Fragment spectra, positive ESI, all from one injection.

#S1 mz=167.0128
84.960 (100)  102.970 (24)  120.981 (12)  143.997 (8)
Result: Likely inorganic or metal-containing ion. (p = 0.80). RT = 0.6 min

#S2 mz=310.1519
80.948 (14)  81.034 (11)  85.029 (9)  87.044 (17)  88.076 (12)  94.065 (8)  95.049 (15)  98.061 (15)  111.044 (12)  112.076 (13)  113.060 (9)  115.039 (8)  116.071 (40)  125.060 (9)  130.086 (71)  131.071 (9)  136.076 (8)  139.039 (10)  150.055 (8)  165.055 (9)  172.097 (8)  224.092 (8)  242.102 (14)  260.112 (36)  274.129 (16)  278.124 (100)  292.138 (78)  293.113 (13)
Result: Fragments with one fitting formula: 172.097 C8H14NO3+, 136.076 C8H10NO+, 131.071 C6H11O3+, 130.086 C6H12NO2+, 125.060 C7H9O2+, 116.071 C5H10NO2+, 115.039 C5H7O3+, 113.060 C6H9O2+, 112.076 C6H10NO+, 111.044 C6H7O2+, 98.061 C5H8NO+, 95.049 C6H7O+, 94.065 C6H8N+, 88.076 C4H10NO+, 87.044 C4H7O2+, 85.029 C4H5O2+, 81.034 C5H5O+. RT = 0.7 min

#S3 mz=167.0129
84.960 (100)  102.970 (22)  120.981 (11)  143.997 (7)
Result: Likely inorganic or metal-containing ion. (p = 0.80). RT = 1.1 min

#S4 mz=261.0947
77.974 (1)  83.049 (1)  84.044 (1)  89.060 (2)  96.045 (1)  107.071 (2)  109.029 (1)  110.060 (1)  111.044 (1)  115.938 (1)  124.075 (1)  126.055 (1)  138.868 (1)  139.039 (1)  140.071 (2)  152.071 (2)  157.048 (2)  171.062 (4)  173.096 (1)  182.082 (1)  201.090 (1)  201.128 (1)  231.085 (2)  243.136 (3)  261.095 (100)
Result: Precursor loses CH2O to 231.085. Fragments with one fitting formula: 152.071 C8H10NO2+, 140.071 C7H10NO2+, 139.039 C7H7O3+, 126.055 C6H8NO2+, 124.075 C7H10NO+, 111.044 C6H7O2+, 110.060 C6H8NO+, 109.029 C6H5O2+, 107.071 C4H11O3+, 96.045 C5H6NO+, 89.060 C4H9O2+, 84.044 C4H6NO+, 83.049 C5H7O+. Possible markers: 89.060 (polyethylene glycol unit), 84.044 (glutamate or glutamine fragment). RT = 0.9 min

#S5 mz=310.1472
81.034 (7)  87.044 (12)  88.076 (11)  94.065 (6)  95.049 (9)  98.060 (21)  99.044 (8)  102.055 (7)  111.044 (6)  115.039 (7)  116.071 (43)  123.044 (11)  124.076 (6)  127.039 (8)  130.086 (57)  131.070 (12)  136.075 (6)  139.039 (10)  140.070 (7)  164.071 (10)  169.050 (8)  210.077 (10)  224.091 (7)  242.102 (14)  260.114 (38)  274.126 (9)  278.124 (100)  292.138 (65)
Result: Precursor loses H2O to 292.138. Fragments with one fitting formula: 140.070 C7H10NO2+, 139.039 C7H7O3+, 131.070 C6H11O3+, 130.086 C6H12NO2+, 127.039 C6H7O3+, 124.076 C7H10NO+, 123.044 C7H7O2+, 116.071 C5H10NO2+, 115.039 C5H7O3+, 111.044 C6H7O2+, 102.055 C4H8NO2+, 99.044 C5H7O2+, 98.060 C5H8NO+, 95.049 C6H7O+, 94.065 C6H8N+, 88.076 C4H10NO+, 87.044 C4H7O2+, 81.034 C5H5O+. RT = 0.7 min

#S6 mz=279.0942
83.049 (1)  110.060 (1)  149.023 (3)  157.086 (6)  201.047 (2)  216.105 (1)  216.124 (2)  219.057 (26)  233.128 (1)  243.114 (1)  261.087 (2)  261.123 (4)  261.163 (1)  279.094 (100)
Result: Ion formula C18H16OP+; adduct and structure open. RT = 1.1 min

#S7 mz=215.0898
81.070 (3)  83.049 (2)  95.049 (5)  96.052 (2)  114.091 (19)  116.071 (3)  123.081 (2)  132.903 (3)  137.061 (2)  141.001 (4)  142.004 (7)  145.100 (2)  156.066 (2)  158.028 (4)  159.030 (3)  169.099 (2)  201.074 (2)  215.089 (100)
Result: Tentative composition C8H16NaO5+. A better scan would help confirm this. RT = 1.2 min

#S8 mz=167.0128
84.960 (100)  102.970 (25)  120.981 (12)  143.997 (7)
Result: Likely inorganic or metal-containing ion. (p = 0.80). RT = 0.9 min

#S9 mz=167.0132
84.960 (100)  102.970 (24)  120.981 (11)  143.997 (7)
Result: Likely inorganic or metal-containing ion. (p = 0.80). RT = 1.1 min

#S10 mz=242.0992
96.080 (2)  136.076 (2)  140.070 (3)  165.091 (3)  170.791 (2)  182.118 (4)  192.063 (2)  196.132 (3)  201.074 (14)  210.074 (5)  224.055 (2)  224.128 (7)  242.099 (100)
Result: Tentative composition C9H17NNaO5+. A better scan would help confirm this. (p = 0.75). RT = 1.1 min.
Fragment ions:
242.099 C9H17NNaO5+ precursor
210.074 C8H13NNaO4+ (loss of CH4O)
201.074 C7H14NaO5+ (loss of C2H3N)
140.070 C7H10NO2+
136.076 C8H10NO+
96.080 C6H10N+

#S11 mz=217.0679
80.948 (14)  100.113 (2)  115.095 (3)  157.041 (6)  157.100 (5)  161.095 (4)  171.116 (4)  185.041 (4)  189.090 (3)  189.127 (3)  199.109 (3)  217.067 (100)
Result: Tentative composition C7H14NaO6+. This ion alone may not settle the call. RT = 0.8 min

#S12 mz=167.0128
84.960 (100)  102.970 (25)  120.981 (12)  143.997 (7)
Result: Likely inorganic or metal-containing ion. (p = 0.80). RT = 0.5 min

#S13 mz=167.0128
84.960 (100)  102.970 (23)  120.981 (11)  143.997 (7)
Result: Likely inorganic or metal-containing ion. (p = 0.80). RT = 0.8 min

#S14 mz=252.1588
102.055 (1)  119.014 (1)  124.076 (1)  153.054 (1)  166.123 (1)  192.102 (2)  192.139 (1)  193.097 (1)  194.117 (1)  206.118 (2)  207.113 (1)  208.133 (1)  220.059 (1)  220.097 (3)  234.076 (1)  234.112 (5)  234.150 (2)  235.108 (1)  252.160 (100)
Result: Tentative composition C14H22NO3+. RT = 1.2 min

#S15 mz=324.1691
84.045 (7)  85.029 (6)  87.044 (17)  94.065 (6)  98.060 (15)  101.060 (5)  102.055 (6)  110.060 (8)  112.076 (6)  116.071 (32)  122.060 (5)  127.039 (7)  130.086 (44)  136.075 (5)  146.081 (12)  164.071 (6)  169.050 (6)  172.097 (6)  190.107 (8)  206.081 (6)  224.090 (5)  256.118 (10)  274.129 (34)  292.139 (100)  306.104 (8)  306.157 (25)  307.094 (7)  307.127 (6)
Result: Fragments with one fitting formula: 172.097 C8H14NO3+, 146.081 C6H12NO3+, 136.075 C8H10NO+, 130.086 C6H12NO2+, 122.060 C7H8NO+, 116.071 C5H10NO2+, 112.076 C6H10NO+, 110.060 C6H8NO+, 102.055 C4H8NO2+, 98.060 C5H8NO+, 94.065 C6H8N+, 87.044 C4H7O2+, 85.029 C4H5O2+, 84.045 C4H6NO+. RT = 1.0 min

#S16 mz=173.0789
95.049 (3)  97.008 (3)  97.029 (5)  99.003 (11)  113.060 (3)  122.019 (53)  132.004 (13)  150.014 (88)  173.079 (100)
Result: Tentative composition C6H14NaO4+. A better scan would help confirm this. Some main peaks are unassigned, so the spectrum may be mixed. RT = 1.1 min

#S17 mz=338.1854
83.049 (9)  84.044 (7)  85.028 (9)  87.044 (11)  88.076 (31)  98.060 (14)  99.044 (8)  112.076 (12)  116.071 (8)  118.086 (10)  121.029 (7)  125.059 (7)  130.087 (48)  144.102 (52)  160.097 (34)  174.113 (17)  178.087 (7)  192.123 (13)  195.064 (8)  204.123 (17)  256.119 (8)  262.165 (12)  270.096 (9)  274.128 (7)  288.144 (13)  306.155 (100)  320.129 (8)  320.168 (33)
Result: Fragments with one fitting formula: 174.113 C8H16NO3+, 160.097 C7H14NO3+, 144.102 C7H14NO2+, 130.087 C6H12NO2+, 118.086 C5H12NO2+, 116.071 C5H10NO2+, 112.076 C6H10NO+, 99.044 C5H7O2+, 98.060 C5H8NO+, 88.076 C4H10NO+, 87.044 C4H7O2+, 85.028 C4H5O2+, 84.044 C4H6NO+, 83.049 C5H7O+. RT = 0.7 min

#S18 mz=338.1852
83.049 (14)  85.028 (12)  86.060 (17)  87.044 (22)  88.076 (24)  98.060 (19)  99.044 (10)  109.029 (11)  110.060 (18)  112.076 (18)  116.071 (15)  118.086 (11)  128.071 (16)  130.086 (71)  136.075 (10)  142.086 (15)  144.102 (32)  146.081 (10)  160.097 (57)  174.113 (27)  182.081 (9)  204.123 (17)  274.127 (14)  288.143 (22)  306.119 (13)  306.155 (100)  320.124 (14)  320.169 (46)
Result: Fragments with one fitting formula: 174.113 C8H16NO3+, 160.097 C7H14NO3+, 146.081 C6H12NO3+, 144.102 C7H14NO2+, 142.086 C7H12NO2+, 130.086 C6H12NO2+, 128.071 C6H10NO2+, 118.086 C5H12NO2+, 116.071 C5H10NO2+, 112.076 C6H10NO+, 110.060 C6H8NO+, 109.029 C6H5O2+, 99.044 C5H7O2+, 98.060 C5H8NO+, 88.076 C4H10NO+, 87.044 C4H7O2+, 86.060 C4H8NO+, 85.028 C4H5O2+, 83.049 C5H7O+. RT = 1.0 min

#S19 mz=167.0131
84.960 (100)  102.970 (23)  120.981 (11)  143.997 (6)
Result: Likely inorganic or metal-containing ion. (p = 0.80). RT = 1.0 min

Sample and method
Source given for the study: environmental samples
Instrument: Q Exactive
Study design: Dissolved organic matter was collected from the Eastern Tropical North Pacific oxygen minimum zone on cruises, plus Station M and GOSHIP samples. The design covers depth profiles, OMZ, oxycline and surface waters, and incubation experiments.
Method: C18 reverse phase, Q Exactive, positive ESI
Extract: solid phase extraction (PPL), methanol
Material: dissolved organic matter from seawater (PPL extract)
Setting: Station M
Study: Lab ETNP 2017 and 2018
